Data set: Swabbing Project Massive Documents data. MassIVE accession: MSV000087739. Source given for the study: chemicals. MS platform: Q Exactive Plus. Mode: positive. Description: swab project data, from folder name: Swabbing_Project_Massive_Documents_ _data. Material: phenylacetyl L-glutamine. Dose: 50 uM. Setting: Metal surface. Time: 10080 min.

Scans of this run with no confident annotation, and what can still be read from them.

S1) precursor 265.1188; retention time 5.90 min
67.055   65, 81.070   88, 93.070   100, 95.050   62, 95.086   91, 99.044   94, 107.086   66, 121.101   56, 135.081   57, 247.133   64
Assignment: Best ion formula, uncertain: C13H17N2O4+. A better scan would help confirm this. (p = 0.85).
Candidates for C13H16N2O4 [M+H]+, with the chance of each: Phenylacetylglutamine, NC(=O)CCC(NC(=O)Cc1ccccc1)C(=O)O, p=18%; other, p=82%

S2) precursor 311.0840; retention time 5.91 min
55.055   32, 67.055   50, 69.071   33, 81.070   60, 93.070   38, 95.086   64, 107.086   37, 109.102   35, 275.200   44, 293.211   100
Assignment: Low-mass fragments fit 95.086 C7H11+, 81.070 C6H9+, 67.055 C5H7+.

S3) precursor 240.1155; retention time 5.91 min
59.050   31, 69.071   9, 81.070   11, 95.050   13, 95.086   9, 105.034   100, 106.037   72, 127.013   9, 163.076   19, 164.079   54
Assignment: Low-mass fragments fit 81.070 C6H9+, 69.071 C5H9+, 59.050 C3H7O+.

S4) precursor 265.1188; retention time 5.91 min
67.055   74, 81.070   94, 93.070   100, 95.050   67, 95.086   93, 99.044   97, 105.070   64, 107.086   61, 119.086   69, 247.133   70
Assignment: Best ion formula, uncertain: C13H17N2O4+. A better scan would help confirm this. (p = 0.85).
Candidates for C13H16N2O4 [M+H]+, with the chance of each: Phenylacetylglutamine, NC(=O)CCC(NC(=O)Cc1ccccc1)C(=O)O, p=18%; other, p=82%

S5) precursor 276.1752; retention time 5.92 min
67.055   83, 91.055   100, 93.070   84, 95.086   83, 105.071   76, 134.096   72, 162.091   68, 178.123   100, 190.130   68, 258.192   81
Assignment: Composition C20H22N+; not identified further. A better scan would help confirm this. (p = 0.93)

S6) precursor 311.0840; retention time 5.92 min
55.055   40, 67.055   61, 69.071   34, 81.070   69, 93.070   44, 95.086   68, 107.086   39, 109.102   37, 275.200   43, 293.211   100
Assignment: Low-mass fragments fit 95.086 C7H11+, 81.070 C6H9+, 67.055 C5H7+.

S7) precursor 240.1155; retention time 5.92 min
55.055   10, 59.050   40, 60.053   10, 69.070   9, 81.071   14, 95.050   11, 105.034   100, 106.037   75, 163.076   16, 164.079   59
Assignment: Low-mass fragments fit 81.071 C6H9+, 59.050 C3H7O+, 55.055 C4H7+.

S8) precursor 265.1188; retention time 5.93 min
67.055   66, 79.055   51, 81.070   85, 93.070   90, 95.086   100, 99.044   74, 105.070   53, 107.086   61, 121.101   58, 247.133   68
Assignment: Best ion formula, uncertain: C13H17N2O4+. A better scan would help confirm this. (p = 0.85).
Candidates for C13H16N2O4 [M+H]+, with the chance of each: Phenylacetylglutamine, NC(=O)CCC(NC(=O)Cc1ccccc1)C(=O)O, p=18%; other, p=82%

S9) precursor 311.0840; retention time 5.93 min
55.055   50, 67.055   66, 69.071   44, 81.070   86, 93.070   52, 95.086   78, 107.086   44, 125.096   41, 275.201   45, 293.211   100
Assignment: Low-mass fragments fit 95.086 C7H11+, 81.070 C6H9+, 67.055 C5H7+.

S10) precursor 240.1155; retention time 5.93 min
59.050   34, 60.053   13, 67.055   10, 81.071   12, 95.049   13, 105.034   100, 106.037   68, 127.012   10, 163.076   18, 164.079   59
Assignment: Low-mass fragments fit 81.071 C6H9+, 67.055 C5H7+, 59.050 C3H7O+.

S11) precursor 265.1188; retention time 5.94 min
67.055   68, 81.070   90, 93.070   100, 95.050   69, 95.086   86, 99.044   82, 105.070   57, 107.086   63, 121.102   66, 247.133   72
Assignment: Best ion formula, uncertain: C13H17N2O4+. A better scan would help confirm this. (p = 0.85).
Candidates for C13H16N2O4 [M+H]+, with the chance of each: Phenylacetylglutamine, NC(=O)CCC(NC(=O)Cc1ccccc1)C(=O)O, p=18%; other, p=82%

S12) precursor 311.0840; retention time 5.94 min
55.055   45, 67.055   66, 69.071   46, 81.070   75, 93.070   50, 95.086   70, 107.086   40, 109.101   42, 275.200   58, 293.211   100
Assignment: Low-mass fragments fit 95.086 C7H11+, 81.070 C6H9+, 67.055 C5H7+.

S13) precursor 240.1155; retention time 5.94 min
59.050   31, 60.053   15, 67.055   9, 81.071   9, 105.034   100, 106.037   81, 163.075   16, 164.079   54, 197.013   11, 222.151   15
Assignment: Low-mass fragments fit 81.071 C6H9+, 67.055 C5H7+, 59.050 C3H7O+.

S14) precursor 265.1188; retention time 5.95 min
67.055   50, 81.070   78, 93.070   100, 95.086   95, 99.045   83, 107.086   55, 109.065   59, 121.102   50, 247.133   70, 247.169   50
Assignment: Best ion formula, uncertain: C13H17N2O4+. A better scan would help confirm this. (p = 0.85).
Candidates for C13H16N2O4 [M+H]+, with the chance of each: Phenylacetylglutamine, NC(=O)CCC(NC(=O)Cc1ccccc1)C(=O)O, p=18%; other, p=82%

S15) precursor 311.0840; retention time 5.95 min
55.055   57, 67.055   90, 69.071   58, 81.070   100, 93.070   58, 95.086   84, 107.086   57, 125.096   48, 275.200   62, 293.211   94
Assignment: Low-mass fragments fit 95.086 C7H11+, 81.070 C6H9+, 67.055 C5H7+.

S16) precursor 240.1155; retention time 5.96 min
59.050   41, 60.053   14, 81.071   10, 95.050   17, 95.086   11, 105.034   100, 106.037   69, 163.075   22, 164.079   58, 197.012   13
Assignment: Low-mass fragments fit 95.086 C7H11+, 81.071 C6H9+, 59.050 C3H7O+.

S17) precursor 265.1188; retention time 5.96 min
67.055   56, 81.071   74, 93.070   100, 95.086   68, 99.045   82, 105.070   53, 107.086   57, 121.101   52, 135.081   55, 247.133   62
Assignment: Best ion formula, uncertain: C13H17N2O4+. A better scan would help confirm this. (p = 0.85).
Candidates for C13H16N2O4 [M+H]+, with the chance of each: Phenylacetylglutamine, NC(=O)CCC(NC(=O)Cc1ccccc1)C(=O)O, p=18%; other, p=82%

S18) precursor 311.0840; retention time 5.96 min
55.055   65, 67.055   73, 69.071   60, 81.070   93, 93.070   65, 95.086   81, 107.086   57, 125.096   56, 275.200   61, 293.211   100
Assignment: Low-mass fragments fit 95.086 C7H11+, 81.070 C6H9+, 67.055 C5H7+.

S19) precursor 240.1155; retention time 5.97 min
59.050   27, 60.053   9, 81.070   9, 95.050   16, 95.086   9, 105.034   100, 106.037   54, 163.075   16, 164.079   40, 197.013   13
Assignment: Low-mass fragments fit 95.086 C7H11+, 81.070 C6H9+, 59.050 C3H7O+.

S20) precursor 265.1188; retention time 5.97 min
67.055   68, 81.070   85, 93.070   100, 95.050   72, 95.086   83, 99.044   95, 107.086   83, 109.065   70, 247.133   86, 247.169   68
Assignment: Best ion formula, uncertain: C13H17N2O4+. A better scan would help confirm this. (p = 0.85).
Candidates for C13H16N2O4 [M+H]+, with the chance of each: Phenylacetylglutamine, NC(=O)CCC(NC(=O)Cc1ccccc1)C(=O)O, p=18%; other, p=82%

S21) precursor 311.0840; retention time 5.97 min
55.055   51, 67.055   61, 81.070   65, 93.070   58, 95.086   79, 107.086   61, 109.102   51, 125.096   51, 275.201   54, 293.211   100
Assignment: Low-mass fragments fit 95.086 C7H11+, 81.070 C6H9+, 67.055 C5H7+.

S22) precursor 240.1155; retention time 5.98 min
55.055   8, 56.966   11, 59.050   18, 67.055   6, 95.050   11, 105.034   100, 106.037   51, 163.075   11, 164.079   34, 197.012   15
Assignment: Low-mass fragments fit 67.055 C5H7+, 59.050 C3H7O+, 55.055 C4H7+.

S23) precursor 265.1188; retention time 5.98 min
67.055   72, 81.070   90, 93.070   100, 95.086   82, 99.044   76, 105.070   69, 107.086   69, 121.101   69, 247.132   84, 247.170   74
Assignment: Best ion formula, uncertain: C13H17N2O4+. A better scan would help confirm this. (p = 0.85).
Candidates for C13H16N2O4 [M+H]+, with the chance of each: Phenylacetylglutamine, NC(=O)CCC(NC(=O)Cc1ccccc1)C(=O)O, p=18%; other, p=82%

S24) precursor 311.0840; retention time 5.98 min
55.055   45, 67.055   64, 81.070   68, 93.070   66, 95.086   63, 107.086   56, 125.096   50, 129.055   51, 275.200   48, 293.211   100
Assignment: Low-mass fragments fit 93.070 C7H9+, 81.070 C6H9+, 67.055 C5H7+.

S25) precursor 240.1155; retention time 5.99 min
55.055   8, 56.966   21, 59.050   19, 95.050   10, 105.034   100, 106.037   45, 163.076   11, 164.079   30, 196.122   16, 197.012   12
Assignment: Low-mass fragments fit 59.050 C3H7O+, 55.055 C4H7+.

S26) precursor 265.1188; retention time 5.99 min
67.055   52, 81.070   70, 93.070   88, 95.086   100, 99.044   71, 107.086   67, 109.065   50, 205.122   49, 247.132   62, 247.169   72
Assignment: Best ion formula, uncertain: C13H17N2O4+. A better scan would help confirm this. (p = 0.85).
Candidates for C13H16N2O4 [M+H]+, with the chance of each: Phenylacetylglutamine, NC(=O)CCC(NC(=O)Cc1ccccc1)C(=O)O, p=18%; other, p=82%

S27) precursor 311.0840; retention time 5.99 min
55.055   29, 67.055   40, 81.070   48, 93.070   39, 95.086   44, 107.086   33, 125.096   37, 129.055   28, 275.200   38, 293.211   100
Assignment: Low-mass fragments fit 95.086 C7H11+, 81.070 C6H9+, 67.055 C5H7+.

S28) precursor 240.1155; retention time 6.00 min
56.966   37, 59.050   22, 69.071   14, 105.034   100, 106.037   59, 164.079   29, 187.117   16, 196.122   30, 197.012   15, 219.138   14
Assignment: Low-mass fragments fit 69.071 C5H9+, 59.050 C3H7O+.

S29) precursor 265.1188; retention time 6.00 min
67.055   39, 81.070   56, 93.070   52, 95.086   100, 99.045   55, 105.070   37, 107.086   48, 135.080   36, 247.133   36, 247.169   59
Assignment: Best ion formula, uncertain: C13H17N2O4+. A better scan would help confirm this. (p = 0.85).
Candidates for C13H16N2O4 [M+H]+, with the chance of each: Phenylacetylglutamine, NC(=O)CCC(NC(=O)Cc1ccccc1)C(=O)O, p=18%; other, p=82%

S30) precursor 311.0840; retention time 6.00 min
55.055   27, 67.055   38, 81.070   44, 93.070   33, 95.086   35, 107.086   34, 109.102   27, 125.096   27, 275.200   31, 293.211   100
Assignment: Low-mass fragments fit 95.086 C7H11+, 81.070 C6H9+, 67.055 C5H7+.
